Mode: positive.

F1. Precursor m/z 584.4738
top (>60%): m/z 89.060 [C4H9O2+]
high (25-60%): m/z 133.086 [C6H13O3+]
mid (5-25%): m/z 371.228 [C16H35O9+], 177.112 [C8H17O4+], 325.335, 257.732
low (<5%): m/z 93.009
Tentatively CCCCCCCCCCCCCCOCCOCCOCCOCCOCCOCCOCCOCCO or a related isomer (C30H62O9, [M+NH4]+). Likely class: Organooxygen compounds. Observed at 7.6 min.
Possible structures for C30H62O9 [M+NH4]+ (probability): CCCCCCCCCCCCCCOCCOCCOCCOCCOCCOCCOCCOCCO (0.60) | not listed (0.40)

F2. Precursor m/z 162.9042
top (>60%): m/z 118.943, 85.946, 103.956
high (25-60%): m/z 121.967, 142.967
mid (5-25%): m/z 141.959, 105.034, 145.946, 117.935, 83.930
Likely inorganic or metal-containing ion. Observed at 11.5 min.

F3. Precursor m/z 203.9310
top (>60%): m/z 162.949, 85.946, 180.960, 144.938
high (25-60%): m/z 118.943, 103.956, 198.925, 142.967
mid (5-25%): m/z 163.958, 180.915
Likely inorganic or metal-containing ion. Observed at 11.4 min.

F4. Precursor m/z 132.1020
top (>60%): m/z 132.102 [precursor]
mid (5-25%): m/z 114.092 [C6H12NO+ (loss of H2O)], 90.055 [C3H8NO2+ (loss of C3H6)], 73.029 [C3H5O2+ (loss of C3H9N)], 121.966, 90.903, 62.929
low (<5%): m/z 70.065 [C4H8N+ (loss of C2H6O2)], 91.029, 88.076 [C4H10NO+ (loss of C2H4O)]
C6H14NO2+; most likely C6H13NO2 as [M+H]+. No structure assigned. Observed at 9.0 min.

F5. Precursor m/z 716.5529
top (>60%): m/z 89.060 [C4H9O2+]
high (25-60%): m/z 133.086 [C6H13O3+]
mid (5-25%): m/z 177.113 [C8H17O4+], 87.044 [C4H7O2+]
low (<5%): m/z 467.132, 76.053, 122.979, 53.073
C36H78NO12+; most likely C36H74O12 as [M+NH4]+. No structure assigned. Likely class: Organooxygen compounds. Observed at 7.6 min.
Possible structures for C36H74O12 [M+NH4]+ (probability): CCCCCCCCCCCCCCOCCOCCOCCOCCOCCOCCOCCOCCOCCOCCOCCO (0.46) | not listed (0.54)

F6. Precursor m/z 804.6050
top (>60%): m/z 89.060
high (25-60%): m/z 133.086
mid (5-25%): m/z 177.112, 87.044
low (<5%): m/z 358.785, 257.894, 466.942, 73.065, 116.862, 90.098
Small ions: 133.086 C6H13O3+, 89.060 C4H9O2+, 87.044 C4H7O2+. Possible markers: 133.086 (polyethylene glycol unit), 89.060 (polyethylene glycol unit). No confident formula. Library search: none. Observed at 7.5 min.

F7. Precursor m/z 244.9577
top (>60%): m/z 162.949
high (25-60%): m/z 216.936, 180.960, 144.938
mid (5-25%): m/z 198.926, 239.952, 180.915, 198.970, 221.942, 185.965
Likely inorganic or metal-containing ion. Observed at 11.4 min.

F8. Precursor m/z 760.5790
top (>60%): m/z 89.060 [C4H9O2+]
high (25-60%): m/z 133.086 [C6H13O3+]
mid (5-25%): m/z 177.112 [C8H17O4+], 87.044 [C4H7O2+], 267.219
low (<5%): m/z 232.770, 225.250, 96.989, 141.180
Tentatively CCCCCCCCCCCCCCOCCOCCOCCOCCOCCOCCOCCOCCOCCOCCOCCOCCO or a related isomer (C38H78O13, [M+NH4]+). Likely class: Organooxygen compounds. Observed at 7.5 min.
Possible structures for C38H78O13 [M+NH4]+ (probability): CCCCCCCCCCCCCCOCCOCCOCCOCCOCCOCCOCCOCCOCCOCCOCCOCCO (0.64) | not listed (0.36)

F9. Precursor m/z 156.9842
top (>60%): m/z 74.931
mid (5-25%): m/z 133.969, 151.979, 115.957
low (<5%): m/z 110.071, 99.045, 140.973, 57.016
Likely inorganic or metal-containing ion. Observed at 7.2 min.

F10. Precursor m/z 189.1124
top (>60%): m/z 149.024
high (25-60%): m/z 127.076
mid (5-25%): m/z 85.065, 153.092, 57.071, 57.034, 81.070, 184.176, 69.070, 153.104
C9H17O4+; most likely C9H16O4 as [M+H]+. No structure assigned. Some main peaks are unassigned, so the spectrum may be mixed. Observed at 7.4 min.

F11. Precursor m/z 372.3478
top (>60%): m/z 106.086 [C4H12NO2+]
high (25-60%): m/z 88.076 [C4H10NO+]
mid (5-25%): m/z 311.296, 80.948, 372.348 [precursor], 70.066 [C4H8N+]
low (<5%): m/z 176.930, 82.945, 53.917, 54.961
Likely N,N-bis(2-hydroxyethyl)octadecanamide, CCCCCCCCCCCCCCCCCC(=O)N(CCO)CCO or a close isomer (C22H45NO3, [M+H]+). Likely class: Fatty Acyls. Observed at 7.8 min.
Possible structures for C22H45NO3 [M+H]+ (probability): N,N-bis(2-hydroxyethyl)octadecanamide, CCCCCCCCCCCCCCCCCC(=O)N(CCO)CCO (0.76) | not listed (0.24)

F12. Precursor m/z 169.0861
top (>60%): m/z 109.065 [C7H9O+ (loss of C2H4O2)]
high (25-60%): m/z 123.081 [C8H11O+ (loss of CH2O2)], 81.070 [C6H9+ (loss of C3H4O3)]
mid (5-25%): m/z 127.075 [C7H11O2+ (loss of C2H2O)], 111.044 [C6H7O2+ (loss of C3H6O)], 169.086 [precursor], 124.112, 126.128, 68.995, 167.204
C9H13O3+; most likely C9H12O3 as [M+H]+. No structure assigned. Observed at 9.1 min.
Possible structures for C9H12O3 [M+H]+ (probability): 3-methyl-2-(3-oxobutyl)-2H-furan-5-one, CC(=O)CCC1OC(=O)C=C1C (0.24) | CC(=O)CCC1=C(C)COC1=O (in silico) (0.08) | 3,5-dimethyl-5-(2-oxopropyl)furan-2-one, CC(=O)CC1(C)C=C(C)C(=O)O1 (0.05) | 2-(3-oxobutyl)cyclopentane-1,3-dione, CC(=O)CCC1C(=O)CCC1=O (0.03) | not listed (0.60)

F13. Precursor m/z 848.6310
top (>60%): m/z 89.060 [C4H9O2+], 133.086 [C6H13O3+]
mid (5-25%): m/z 87.044 [C4H7O2+], 177.113 [C8H17O4+], 430.816, 571.278, 307.893, 235.194, 127.842, 66.888
C42H90NO15+; most likely C42H86O15 as [M+NH4]+. No structure assigned. Likely class: Organooxygen compounds. Observed at 7.5 min.
Possible structures for C42H86O15 [M+NH4]+ (probability): CCCCCCCCCCCCCCOCCOCCOCCOCCOCCOCCOCCOCCOCCOCCOCCOCCOCCOCCO (0.47) | not listed (0.53)

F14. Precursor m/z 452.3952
top (>60%): m/z 89.060, 133.086, 239.149 [C10H23O6+]
mid (5-25%): m/z 80.948, 315.724, 67.005, 55.058
Likely CCCCCCCCCCCCCCOCCOCCOCCOCCOCCO or a close isomer (C24H50O6, [M+NH4]+). Likely class: Organooxygen compounds. Observed at 7.7 min.
Possible structures for C24H50O6 [M+NH4]+ (probability): CCCCCCCCCCCCCCOCCOCCOCCOCCOCCO (0.73) | not listed (0.27)

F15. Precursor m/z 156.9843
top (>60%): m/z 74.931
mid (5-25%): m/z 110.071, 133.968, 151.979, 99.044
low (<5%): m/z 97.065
Likely inorganic or metal-containing ion. Observed at 8.3 min.

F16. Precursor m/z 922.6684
top (>60%): m/z 89.060 [C4H9O2+]
high (25-60%): m/z 133.086 [C6H13O3+]
mid (5-25%): m/z 177.113 [C8H17O4+], 87.044 [C4H7O2+], 813.925, 131.071 [C6H11O3+], 659.207, 257.872, 157.907
C45H96NO17+; most likely C45H92O17 as [M+NH4]+. No structure assigned. Likely class: Organooxygen compounds. Observed at 7.1 min.
Possible structures for C45H92O17 [M+NH4]+ (probability): CCCCCCCCCCCCCOCCOCCOCCOCCOCCOCCOCCOCCOCCOCCOCCOCCOCCOCCOCCOCCO (0.41) | CC(C)CCCCCCCCCCOCCOCCOCCOCCOCCOCCOCCOCCOCCOCCOCCOCCOCCOCCOCCOCCO (0.03) | not listed (0.56)

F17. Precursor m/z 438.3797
top (>60%): m/z 89.060, 239.149 [C10H23O6+ (loss of C13H29N)]
high (25-60%): m/z 133.086
mid (5-25%): m/z 177.113, 416.041, 369.408, 428.767, 151.985, 96.989, 97.889
C23H52NO6+; most likely C23H48O6 as [M+NH4]+. No structure assigned. Likely class: Organooxygen compounds. Observed at 7.3 min.
Possible structures for C23H48O6 [M+NH4]+ (probability): 2-[2-[2-[2-(2-tridecoxyethoxy)ethoxy]ethoxy]ethoxy]ethanol, CCCCCCCCCCCCCOCCOCCOCCOCCOCCO (0.13) | CCCCCCCCCCCC(C)OCCOCCOCCOCCOCCO (in silico) (0.08) | CCCCCCCC(CCCCC)OCCOCCOCCOCCOCCO (0.03) | not listed (0.76)

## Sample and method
Acquired on: Q Exactive
Run type: medium control
Dataset: Cheese culture extracts 20190516
